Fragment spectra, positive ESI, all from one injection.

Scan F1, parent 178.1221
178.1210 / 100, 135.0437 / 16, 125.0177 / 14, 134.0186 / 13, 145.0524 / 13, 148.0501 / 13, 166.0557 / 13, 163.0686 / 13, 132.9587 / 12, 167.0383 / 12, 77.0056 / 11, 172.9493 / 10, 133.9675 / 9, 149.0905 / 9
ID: Tentative composition C11H16NO+. This scan alone may not settle the call. Much of the strong signal is not assigned to this ion. Retention time: 3.2 min.

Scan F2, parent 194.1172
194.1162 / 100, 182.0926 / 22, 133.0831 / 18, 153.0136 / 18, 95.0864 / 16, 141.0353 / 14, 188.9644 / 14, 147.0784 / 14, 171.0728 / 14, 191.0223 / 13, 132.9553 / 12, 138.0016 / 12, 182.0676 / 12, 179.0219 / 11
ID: Tentative composition C11H16NO2+. This scan alone may not settle the call. Retention time: 2.7 min.

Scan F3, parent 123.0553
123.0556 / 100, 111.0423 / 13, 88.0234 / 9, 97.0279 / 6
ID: Tentative composition C6H7N2O+. Retention time: 1.7 min.

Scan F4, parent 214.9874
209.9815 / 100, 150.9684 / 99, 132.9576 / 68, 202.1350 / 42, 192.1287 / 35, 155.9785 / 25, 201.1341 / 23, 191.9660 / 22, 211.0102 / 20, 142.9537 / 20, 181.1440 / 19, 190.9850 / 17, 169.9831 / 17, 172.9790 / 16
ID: Reads as inorganic or metal-containing ion. This scan alone may not settle the call. Confidence 0.78. Retention time: 2.0 min.

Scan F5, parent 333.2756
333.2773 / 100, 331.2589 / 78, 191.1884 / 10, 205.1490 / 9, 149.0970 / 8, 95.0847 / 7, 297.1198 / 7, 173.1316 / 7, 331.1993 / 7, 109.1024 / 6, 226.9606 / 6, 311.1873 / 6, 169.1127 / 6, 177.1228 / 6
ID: Tentative composition C22H37O2+. This scan alone may not settle the call. Retention time: 1.0 min.

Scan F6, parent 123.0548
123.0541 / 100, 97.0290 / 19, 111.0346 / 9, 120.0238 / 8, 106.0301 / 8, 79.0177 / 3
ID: Ion C6H7N2O+, likely [M+H]+ of C6H6N2O; structure open. Retention time: 1.8 min.

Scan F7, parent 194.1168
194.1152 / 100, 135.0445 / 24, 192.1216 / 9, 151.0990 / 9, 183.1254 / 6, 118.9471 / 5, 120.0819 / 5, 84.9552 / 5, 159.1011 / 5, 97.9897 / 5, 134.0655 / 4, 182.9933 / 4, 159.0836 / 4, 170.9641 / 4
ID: Ion C11H16NO2+, likely [M+H]+ of C11H15NO2; structure open. Retention time: 2.0 min.

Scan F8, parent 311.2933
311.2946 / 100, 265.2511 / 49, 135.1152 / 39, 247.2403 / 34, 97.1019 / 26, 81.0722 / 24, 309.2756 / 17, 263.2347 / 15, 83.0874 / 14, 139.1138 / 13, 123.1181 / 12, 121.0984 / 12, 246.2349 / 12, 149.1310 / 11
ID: Ion C20H39O2+, likely [M+H]+ of C20H38O2; structure open. Class: Fatty Acyls. Confidence 0.75. Retention time: 0.6 min.
Peaks:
311.2946 = precursor
265.2511 = C18H33O+
263.2347 = C18H31O+
247.2403 = C18H31+
149.1310 = C11H17+
135.1152 = C10H15+
123.1181 = C9H15+
97.1019 = C7H13+

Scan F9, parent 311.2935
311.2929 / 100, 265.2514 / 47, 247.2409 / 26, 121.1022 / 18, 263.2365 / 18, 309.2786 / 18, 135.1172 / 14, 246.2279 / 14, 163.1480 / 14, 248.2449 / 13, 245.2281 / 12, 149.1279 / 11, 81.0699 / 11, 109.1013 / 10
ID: Ion C20H39O2+, likely [M+H]+ of C20H38O2; structure open. Class: Fatty Acyls. Confidence 0.80. Retention time: 0.7 min.
Peaks:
311.2929 = precursor
265.2514 = C18H33O+
263.2365 = C18H31O+
247.2409 = C18H31+
245.2281 = C18H29+
163.1480 = C12H19+
135.1172 = C10H15+
121.1022 = C9H13+
109.1013 = C8H13+
81.0699 = C6H9+

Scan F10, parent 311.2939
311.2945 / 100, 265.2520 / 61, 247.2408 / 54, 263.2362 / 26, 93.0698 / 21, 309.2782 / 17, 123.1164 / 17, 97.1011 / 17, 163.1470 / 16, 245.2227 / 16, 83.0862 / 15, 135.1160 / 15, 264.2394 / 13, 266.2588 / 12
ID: Ion C20H39O2+, likely [M+H]+ of C20H38O2; structure open. Class: Fatty Acyls. Confidence 0.85. Retention time: 0.7 min.
Peaks:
311.2945 = precursor
265.2520 = C18H33O+
263.2362 = C18H31O+
247.2408 = C18H31+
163.1470 = C12H19+
135.1160 = C10H15+
123.1164 = C9H15+
97.1011 = C7H13+
93.0698 = C7H9+
83.0862 = C6H11+

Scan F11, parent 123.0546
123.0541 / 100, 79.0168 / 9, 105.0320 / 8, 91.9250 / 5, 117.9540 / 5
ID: Tentative composition C6H7N2O+. Retention time: 2.3 min.

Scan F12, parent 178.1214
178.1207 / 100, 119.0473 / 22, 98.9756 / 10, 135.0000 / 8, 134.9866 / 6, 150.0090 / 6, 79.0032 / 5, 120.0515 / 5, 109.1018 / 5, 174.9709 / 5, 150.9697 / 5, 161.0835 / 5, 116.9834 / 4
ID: Tentative composition C11H16NO+. This scan alone may not settle the call. Retention time: 1.7 min.

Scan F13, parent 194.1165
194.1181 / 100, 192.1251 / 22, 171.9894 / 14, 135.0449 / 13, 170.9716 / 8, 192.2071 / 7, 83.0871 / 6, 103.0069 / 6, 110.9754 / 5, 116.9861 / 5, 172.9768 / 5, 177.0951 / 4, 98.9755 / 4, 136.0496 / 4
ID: Tentative composition C11H16NO2+. This scan alone may not settle the call. Retention time: 1.9 min.

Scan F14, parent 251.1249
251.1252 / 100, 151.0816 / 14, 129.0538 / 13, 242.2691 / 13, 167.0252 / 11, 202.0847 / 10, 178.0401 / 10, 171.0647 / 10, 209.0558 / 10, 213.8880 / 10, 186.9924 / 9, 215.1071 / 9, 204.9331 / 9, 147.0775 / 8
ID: Tentative composition C12H20NaO4+. This scan alone may not settle the call. Retention time: 2.7 min.

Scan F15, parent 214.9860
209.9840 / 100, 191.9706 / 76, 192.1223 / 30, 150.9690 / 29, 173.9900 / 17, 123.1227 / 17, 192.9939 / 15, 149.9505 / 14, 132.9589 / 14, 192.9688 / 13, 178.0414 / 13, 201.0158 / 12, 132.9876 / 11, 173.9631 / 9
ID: Reads as inorganic or metal-containing ion. This scan alone may not settle the call. Confidence 0.77. Retention time: 1.6 min.

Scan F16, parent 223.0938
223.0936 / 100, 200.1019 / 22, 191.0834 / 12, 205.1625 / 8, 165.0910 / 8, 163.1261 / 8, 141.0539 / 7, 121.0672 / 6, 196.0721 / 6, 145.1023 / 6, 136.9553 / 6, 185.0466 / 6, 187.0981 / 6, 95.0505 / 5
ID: By mass alone: 95.0505 C6H7O+. Retention time: 2.5 min.

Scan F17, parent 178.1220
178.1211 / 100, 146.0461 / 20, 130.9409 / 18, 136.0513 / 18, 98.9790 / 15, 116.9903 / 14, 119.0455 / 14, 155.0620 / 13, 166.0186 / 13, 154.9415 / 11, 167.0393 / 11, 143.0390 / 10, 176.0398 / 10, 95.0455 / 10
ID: Tentative composition C11H16NO+. This scan alone may not settle the call. Much of the strong signal is not assigned to this ion. Retention time: 2.3 min.

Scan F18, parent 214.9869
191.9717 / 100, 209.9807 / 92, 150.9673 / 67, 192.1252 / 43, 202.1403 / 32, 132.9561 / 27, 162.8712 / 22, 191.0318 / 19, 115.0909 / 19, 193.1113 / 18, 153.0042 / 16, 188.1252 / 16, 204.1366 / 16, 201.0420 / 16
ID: Reads as inorganic or metal-containing ion. This scan alone may not settle the call. Confidence 0.74. Retention time: 2.0 min.

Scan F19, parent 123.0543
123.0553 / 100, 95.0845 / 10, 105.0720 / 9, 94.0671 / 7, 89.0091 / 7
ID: Tentative composition C6H7N2O+. This scan alone may not settle the call. Retention time: 1.0 min.

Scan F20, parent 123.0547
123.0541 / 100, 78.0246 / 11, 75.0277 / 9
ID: Tentative composition C6H7N2O+. This scan alone may not settle the call. Retention time: 1.0 min.

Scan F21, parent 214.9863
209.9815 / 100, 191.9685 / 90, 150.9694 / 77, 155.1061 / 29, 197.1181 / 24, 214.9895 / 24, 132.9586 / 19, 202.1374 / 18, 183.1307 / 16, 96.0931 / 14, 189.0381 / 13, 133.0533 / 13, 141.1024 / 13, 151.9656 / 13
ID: Reads as inorganic or metal-containing ion. This scan alone may not settle the call. Confidence 0.77. Retention time: 2.2 min.

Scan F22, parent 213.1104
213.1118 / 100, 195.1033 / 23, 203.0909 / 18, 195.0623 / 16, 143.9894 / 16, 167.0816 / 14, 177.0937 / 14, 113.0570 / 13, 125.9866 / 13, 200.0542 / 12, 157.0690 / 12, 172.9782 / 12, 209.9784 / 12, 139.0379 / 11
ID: Not annotated. Retention time: 2.4 min.

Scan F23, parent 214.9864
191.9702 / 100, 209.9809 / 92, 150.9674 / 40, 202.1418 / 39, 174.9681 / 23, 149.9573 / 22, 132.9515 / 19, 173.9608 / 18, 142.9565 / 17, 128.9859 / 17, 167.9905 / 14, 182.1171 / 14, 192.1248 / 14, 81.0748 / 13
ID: Reads as inorganic or metal-containing ion. This scan alone may not settle the call. Confidence 0.73. Retention time: 2.0 min.

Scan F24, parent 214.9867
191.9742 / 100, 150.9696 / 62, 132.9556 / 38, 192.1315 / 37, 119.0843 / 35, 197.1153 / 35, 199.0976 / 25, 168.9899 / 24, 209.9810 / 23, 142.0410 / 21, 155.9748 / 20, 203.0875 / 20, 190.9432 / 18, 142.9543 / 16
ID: Mass differences fit CH2O2 + H2O to 150.9696. Retention time: 2.5 min.

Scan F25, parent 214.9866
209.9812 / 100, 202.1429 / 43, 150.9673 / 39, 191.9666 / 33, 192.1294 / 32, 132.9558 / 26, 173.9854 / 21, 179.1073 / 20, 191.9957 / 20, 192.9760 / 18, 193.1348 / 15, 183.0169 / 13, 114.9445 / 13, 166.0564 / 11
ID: Reads as inorganic or metal-containing ion. This scan alone may not settle the call. Confidence 0.76. Retention time: 1.9 min.

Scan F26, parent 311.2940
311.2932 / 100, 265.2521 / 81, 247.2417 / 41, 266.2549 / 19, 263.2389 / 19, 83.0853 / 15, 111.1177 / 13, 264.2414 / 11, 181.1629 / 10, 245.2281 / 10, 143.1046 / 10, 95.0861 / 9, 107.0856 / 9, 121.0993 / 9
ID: Ion C20H39O2+, likely [M+H]+ of C20H38O2; structure open. Class: Fatty Acyls. Confidence 0.75. Retention time: 1.9 min.
Peaks:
311.2932 = precursor
265.2521 = C18H33O+
263.2389 = C18H31O+
247.2417 = C18H31+
245.2281 = C18H29+
111.1177 = C8H15+
107.0856 = C8H11+
95.0861 = C7H11+
83.0853 = C6H11+

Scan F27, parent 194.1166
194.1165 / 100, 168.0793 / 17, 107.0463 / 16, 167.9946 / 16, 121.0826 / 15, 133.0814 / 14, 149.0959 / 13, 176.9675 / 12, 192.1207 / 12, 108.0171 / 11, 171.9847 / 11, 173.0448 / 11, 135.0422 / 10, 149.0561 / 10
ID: Tentative composition C11H16NO2+. This scan alone may not settle the call. Retention time: 3.2 min.

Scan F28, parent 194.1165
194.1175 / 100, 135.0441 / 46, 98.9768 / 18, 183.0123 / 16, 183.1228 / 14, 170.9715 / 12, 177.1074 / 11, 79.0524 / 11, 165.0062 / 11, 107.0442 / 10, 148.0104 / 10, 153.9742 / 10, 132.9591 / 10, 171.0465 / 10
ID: Tentative composition C11H16NO2+. This scan alone may not settle the call. Retention time: 1.9 min.

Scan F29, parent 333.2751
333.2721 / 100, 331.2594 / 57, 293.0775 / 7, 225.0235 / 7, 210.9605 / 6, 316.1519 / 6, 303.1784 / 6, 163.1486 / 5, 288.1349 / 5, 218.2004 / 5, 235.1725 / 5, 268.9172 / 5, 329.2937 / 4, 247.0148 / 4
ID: Ion formula C20H38NaO2+; adduct and structure open. This ion alone may not settle the call. Retention time: 1.6 min.

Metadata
Acquired on: maXis
Sample metadata: run type: blank
Title: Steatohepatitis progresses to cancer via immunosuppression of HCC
